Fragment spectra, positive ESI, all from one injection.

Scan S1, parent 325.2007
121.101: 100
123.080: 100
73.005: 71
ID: Best ion formula, uncertain: C18H29O5+. Another ion of the same compound would help confirm this. The spectrum may be mixed. Elutes at 27.2 min. Energy setting: 30.
Peak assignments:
  121.101 C9H13+
  123.080 C8H11O+

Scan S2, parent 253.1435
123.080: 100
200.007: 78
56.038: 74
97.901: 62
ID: Best ion formula, uncertain: C14H21O4+. A better scan would help confirm this. Much of the strong signal is not assigned to this ion. The spectrum may be mixed. Elutes at 27.2 min. Energy setting: 30.

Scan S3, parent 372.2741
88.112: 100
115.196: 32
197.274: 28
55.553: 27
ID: Best ion formula, uncertain: C20H38NO5+. A better scan would help confirm this. The spectrum may be mixed. Elutes at 27.2 min. Energy setting: 30.
Peak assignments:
  88.112 C5H14N+
Ranked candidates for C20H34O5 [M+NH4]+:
  PGD1, CCCCCC(O)C=CC1C(=O)CC(O)C1CCCCCCC(=O)O 0.21
  none of these 0.79

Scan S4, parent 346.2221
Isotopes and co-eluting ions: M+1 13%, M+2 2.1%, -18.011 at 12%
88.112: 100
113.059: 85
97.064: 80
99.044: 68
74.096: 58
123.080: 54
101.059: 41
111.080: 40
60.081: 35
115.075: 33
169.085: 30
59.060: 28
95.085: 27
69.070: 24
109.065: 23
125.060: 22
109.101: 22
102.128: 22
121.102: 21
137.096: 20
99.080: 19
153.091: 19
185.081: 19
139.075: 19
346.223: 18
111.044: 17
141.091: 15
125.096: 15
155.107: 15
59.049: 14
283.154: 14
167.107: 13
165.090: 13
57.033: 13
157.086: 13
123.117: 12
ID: Best ion formula, uncertain: C17H32NO6+. A better scan would help confirm this. Elutes at 27.3 min. Energy setting: 30.
Peak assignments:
  57.033 C3H5O+
  59.049 C3H7O+
  60.081 C3H10N+
  69.070 C5H9+
  74.096 C4H12N+
  88.112 C5H14N+
  95.085 C7H11+
  97.064 C6H9O+
  99.044 C5H7O2+
  99.080 C6H11O+
  101.059 C5H9O2+
  102.128 C6H16N+
  109.065 C7H9O+
  109.101 C8H13+
  111.044 C6H7O2+
  111.080 C7H11O+
  113.059 C6H9O2+
  115.075 C6H11O2+
  121.102 C9H13+
  123.080 C8H11O+
  123.117 C9H15+
  125.060 C7H9O2+
  125.096 C8H13O+
  137.096 C9H13O+
  139.075 C8H11O2+
  141.091 C8H13O2+
  153.091 C9H13O2+
  155.107 C9H15O2+
  157.086 C8H13O3+
  165.090 C10H13O2+
  167.107 C10H15O2+
  169.085 C9H13O3+
  185.081 C9H13O4+
  283.154 C15H23O5+ loss of C2H9NO
  346.223 C17H32NO6+ (precursor)

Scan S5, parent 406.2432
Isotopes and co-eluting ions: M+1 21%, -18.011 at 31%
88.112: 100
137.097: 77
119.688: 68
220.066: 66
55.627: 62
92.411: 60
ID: Best ion formula, uncertain: C19H36NO8+. A better scan would help confirm this. Much of the strong signal is not assigned to this ion. Elutes at 27.3 min. Energy setting: 30.

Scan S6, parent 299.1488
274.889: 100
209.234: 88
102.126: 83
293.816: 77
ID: Best ion formula, uncertain: C15H23O6+. Another ion of the same compound would help confirm this. Much of the strong signal is not assigned to this ion. The spectrum may be mixed. Elutes at 27.3 min. Energy setting: 30.

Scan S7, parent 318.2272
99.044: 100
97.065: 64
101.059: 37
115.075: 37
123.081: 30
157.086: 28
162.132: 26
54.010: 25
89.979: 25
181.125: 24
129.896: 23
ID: Best ion formula, uncertain: C16H32NO5+. The spectrum may be mixed. Elutes at 27.3 min. Energy setting: 30.
Peak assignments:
  97.065 C6H9O+
  99.044 C5H7O2+
  101.059 C5H9O2+
  115.075 C6H11O2+
  123.081 C8H11O+
  157.086 C8H13O3+

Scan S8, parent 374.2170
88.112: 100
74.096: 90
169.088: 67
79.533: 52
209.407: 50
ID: Best ion formula, uncertain: C18H32NO7+. A better scan would help confirm this. The spectrum may be mixed. Elutes at 27.3 min. Energy setting: 30.
Peak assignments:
  74.096 C4H12N+
  88.112 C5H14N+
  169.088 C12H11N+•

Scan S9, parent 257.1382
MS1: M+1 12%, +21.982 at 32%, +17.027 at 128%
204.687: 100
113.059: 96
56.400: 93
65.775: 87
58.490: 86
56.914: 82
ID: Ion formula C13H21O5+; adduct and structure open. Another ion of the same compound would help confirm this. Much of the strong signal is not assigned to this ion. Elutes at 27.3 min. Energy setting: 30.

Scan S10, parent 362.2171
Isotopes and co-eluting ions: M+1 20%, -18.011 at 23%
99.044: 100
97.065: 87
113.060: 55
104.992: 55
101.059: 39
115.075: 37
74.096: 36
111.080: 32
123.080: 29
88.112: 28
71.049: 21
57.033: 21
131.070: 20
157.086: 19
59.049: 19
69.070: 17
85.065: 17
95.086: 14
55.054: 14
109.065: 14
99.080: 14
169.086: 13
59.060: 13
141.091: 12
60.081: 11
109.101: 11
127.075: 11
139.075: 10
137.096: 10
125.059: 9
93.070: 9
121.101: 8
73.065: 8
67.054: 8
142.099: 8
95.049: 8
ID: Best ion formula, uncertain: C17H32NO7+. Elutes at 27.3 min. Energy setting: 30.
Peak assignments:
  55.054 C4H7+
  57.033 C3H5O+
  59.049 C3H7O+
  67.054 C5H7+
  69.070 C5H9+
  71.049 C4H7O+
  73.065 C4H9O+
  85.065 C5H9O+
  93.070 C7H9+
  95.049 C6H7O+
  95.086 C7H11+
  97.065 C6H9O+
  99.044 C5H7O2+
  99.080 C6H11O+
  101.059 C5H9O2+
  109.065 C7H9O+
  109.101 C8H13+
  111.080 C7H11O+
  113.060 C6H9O2+
  115.075 C6H11O2+
  121.101 C9H13+
  123.080 C8H11O+
  125.059 C7H9O2+
  127.075 C7H11O2+
  131.070 C6H11O3+
  137.096 C9H13O+
  139.075 C8H11O2+
  141.091 C8H13O2+
  157.086 C8H13O3+
  169.086 C9H13O3+

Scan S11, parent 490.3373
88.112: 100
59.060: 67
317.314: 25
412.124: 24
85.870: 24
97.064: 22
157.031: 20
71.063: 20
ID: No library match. Formula: undetermined. By mass alone: 97.064 C6H9O+, 88.112 C5H14N+, 59.060 C2H7N2+. The spectrum may be mixed. Elutes at 27.3 min. Energy setting: 30.

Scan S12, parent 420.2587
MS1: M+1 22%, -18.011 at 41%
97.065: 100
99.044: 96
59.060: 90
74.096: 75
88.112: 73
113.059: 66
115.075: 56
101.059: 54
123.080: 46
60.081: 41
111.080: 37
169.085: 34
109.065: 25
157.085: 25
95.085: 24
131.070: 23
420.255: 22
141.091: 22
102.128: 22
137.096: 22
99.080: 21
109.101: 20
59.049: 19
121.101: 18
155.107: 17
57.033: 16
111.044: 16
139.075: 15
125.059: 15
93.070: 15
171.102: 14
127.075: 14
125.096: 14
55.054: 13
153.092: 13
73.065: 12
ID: Best ion formula, uncertain: C20H38NO8+. Elutes at 27.3 min. Energy setting: 30.
Peak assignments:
  55.054 C4H7+
  57.033 C3H5O+
  59.049 C3H7O+
  73.065 C4H9O+
  93.070 C7H9+
  95.085 C7H11+
  97.065 C6H9O+
  99.044 C5H7O2+
  99.080 C6H11O+
  101.059 C5H9O2+
  109.065 C7H9O+
  109.101 C8H13+
  111.044 C6H7O2+
  111.080 C7H11O+
  113.059 C6H9O2+
  115.075 C6H11O2+
  121.101 C9H13+
  123.080 C8H11O+
  125.059 C7H9O2+
  125.096 C8H13O+
  127.075 C7H11O2+
  131.070 C6H11O3+
  137.096 C9H13O+
  139.075 C8H11O2+
  141.091 C8H13O2+
  153.092 C9H13O2+
  155.107 C9H15O2+
  157.085 C8H13O3+
  169.085 C9H13O3+
  171.102 C9H15O3+
  420.255 C20H38NO8+ (precursor)

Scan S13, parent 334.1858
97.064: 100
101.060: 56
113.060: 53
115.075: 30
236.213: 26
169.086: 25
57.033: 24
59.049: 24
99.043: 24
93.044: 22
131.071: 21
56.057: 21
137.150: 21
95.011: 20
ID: Ion C15H28NO7+, likely [M+NH4]+ of C15H24O7; structure open. The spectrum may be mixed. Elutes at 27.3 min. Energy setting: 30.
Peak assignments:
  57.033 C3H5O+
  59.049 C3H7O+
  97.064 C6H9O+
  99.043 C5H7O2+
  101.060 C5H9O2+
  113.060 C6H9O2+
  115.075 C6H11O2+
  131.071 C6H11O3+
  169.086 C9H13O3+

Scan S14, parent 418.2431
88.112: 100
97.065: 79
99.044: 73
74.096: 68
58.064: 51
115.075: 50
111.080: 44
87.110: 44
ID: Best ion formula, uncertain: C20H36NO8+. Another ion of the same compound would help confirm this. The spectrum may be mixed. Elutes at 27.3 min. Energy setting: 30.
Peak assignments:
  58.064 C3H8N+
  74.096 C4H12N+
  88.112 C5H14N+
  97.065 C6H9O+
  99.044 C5H7O2+
  111.080 C7H11O+
  115.075 C6H11O2+

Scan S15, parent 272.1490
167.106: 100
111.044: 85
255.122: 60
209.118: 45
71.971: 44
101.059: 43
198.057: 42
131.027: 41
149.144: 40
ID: Best ion formula, uncertain: C13H22NO5+. The spectrum may be mixed. Elutes at 27.3 min. Energy setting: 30.
Peak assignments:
  101.059 C5H9O2+
  111.044 C6H7O2+
  167.106 C10H15O2+
  209.118 C12H17O3+ loss of CH5NO2
  255.122 C13H19O5+ loss of NH3

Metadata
Organism or sample type: Caenorhabditis elegans
Acquired on: Thermo Orbitrap ID-X Tribrid
Run details: time: day 1 adult; genotype: wild type; material: whole worms (day 1 adults); medium: NGM plates with OP50, 51 mM NaCl; method: positive mode lipidomics, C18; sample source: C.Elegans tissue
Data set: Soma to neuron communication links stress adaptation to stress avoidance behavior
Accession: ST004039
